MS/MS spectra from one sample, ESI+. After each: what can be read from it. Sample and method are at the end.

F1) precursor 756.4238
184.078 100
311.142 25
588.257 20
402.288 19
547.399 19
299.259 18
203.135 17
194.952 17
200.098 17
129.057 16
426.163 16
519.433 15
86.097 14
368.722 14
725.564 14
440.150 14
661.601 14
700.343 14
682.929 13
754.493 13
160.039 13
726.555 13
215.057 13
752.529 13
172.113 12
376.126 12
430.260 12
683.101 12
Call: Small ions: 172.113 C12H14N+, 86.097 C5H12N+. No formula scored well. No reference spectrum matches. Retention 7.4 min.

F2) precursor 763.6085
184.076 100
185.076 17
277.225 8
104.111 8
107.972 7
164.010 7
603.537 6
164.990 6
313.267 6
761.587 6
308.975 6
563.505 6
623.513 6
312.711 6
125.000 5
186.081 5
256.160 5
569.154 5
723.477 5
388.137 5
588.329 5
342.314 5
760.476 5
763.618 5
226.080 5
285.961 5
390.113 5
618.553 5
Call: A weak lead: PC 34:0, C42H84NO8P, [M+H]+. The selected precursor is its M+1 isotope peak. (p = 0.58). Retention 7.9 min.

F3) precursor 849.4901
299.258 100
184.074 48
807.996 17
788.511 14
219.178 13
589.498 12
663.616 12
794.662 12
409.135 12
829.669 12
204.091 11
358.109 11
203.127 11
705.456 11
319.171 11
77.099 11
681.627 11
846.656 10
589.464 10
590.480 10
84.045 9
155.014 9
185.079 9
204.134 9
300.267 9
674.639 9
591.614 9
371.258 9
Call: Small ions: 84.045 C4H6NO+. No formula scored well. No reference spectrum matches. Retention 8.0 min.

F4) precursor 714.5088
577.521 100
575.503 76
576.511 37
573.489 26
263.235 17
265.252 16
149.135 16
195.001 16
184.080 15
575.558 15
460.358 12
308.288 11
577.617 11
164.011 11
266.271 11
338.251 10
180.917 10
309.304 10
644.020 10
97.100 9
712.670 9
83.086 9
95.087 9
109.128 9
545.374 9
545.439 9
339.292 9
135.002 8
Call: A weak lead: PE 34:3, C39H72NO8P, [M+H]+. (p = 0.57). Retention 8.9 min.
Fragment ions: 577.521 = C37H69O4+ loss of C2H4NO4P; 575.503 = C37H67O4+ loss of C2H6NO4P; 573.489 = C37H65O4+ loss of C2H8NO4P; 460.358 = C25H51NO4P+; 265.252 = C18H33O+; 263.235 = C18H31O+; 164.011 = C4H7NO4P+; 97.100 = C7H13+; 83.086 = C6H11+

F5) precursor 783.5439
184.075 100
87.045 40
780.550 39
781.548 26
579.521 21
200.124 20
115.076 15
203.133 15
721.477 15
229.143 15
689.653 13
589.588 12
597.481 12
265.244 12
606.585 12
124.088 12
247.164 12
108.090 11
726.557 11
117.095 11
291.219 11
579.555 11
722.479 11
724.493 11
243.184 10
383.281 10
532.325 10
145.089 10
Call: Small ions: 115.076 C6H11O2+, 87.045 C4H7O2+. No formula scored well. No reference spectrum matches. Retention 10.5 min.

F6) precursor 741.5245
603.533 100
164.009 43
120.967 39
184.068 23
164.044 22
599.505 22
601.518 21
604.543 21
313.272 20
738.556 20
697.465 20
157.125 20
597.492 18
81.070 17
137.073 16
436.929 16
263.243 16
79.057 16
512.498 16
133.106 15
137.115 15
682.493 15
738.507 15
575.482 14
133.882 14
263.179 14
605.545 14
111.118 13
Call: Small ions: 111.118 C8H15+, 81.070 C6H9+. No formula scored well. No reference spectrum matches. Retention 10.7 min.

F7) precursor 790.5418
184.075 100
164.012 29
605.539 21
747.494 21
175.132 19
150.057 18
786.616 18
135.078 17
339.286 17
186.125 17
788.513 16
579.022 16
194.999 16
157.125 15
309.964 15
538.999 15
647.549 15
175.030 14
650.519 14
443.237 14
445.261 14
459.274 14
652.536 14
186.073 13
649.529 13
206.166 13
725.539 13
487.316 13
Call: Tentative composition C45H77NO8P+. Retention 11.9 min.

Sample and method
Mass spectrometer: maXis
Preparation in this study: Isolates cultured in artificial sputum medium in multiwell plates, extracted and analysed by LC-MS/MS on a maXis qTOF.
Run type: pooled QC
Project: CF Strains ASM Media
